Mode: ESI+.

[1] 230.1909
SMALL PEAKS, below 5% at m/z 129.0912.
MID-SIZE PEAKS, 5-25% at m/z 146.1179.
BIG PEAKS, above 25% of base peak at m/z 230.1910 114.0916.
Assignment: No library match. No formula scored well. Elutes at 6.7 min.

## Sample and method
Source given for the study: environmental samples
MS platform: Q Exactive
Study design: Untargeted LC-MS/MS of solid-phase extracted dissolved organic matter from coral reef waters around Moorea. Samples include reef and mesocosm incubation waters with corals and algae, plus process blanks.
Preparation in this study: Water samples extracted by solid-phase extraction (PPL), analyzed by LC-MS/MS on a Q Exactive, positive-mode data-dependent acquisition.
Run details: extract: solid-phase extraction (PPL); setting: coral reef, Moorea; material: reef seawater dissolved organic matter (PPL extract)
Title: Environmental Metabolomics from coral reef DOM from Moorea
